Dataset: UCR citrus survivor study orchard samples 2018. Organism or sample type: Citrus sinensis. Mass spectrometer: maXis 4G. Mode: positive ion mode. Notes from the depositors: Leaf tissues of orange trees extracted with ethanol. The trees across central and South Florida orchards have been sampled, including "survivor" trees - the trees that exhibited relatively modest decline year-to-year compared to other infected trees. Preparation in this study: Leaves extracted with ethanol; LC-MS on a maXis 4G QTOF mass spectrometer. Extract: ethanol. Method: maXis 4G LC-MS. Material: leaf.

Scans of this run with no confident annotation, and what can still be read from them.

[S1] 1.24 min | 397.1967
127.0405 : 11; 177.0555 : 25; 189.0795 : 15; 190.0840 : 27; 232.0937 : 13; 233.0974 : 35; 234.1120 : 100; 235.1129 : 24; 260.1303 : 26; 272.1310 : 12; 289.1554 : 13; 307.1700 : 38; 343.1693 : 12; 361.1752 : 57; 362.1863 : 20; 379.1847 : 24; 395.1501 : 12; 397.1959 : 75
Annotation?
Mass differences fit H2O to 379.1847, 2 H2O to 361.1752. Ion formula probably C19H29N2O7+. Confidence 0.59.

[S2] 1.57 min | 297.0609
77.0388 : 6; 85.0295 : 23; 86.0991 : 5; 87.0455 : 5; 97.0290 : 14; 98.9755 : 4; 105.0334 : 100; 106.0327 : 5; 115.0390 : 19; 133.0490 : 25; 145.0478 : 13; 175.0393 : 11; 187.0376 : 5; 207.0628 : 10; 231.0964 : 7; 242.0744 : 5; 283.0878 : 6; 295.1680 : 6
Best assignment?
C13H13O8+; most likely C13H12O8 as [M+H]+. No structure assigned. Confidence 0.73.

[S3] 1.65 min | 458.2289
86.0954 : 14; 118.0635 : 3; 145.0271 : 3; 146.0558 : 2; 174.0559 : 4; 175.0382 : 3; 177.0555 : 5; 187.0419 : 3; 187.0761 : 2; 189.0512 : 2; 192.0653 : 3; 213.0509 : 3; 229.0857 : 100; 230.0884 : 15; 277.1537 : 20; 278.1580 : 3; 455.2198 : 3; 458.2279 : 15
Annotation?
Ion formula probably C24H32N3O6+. Confidence 0.69.
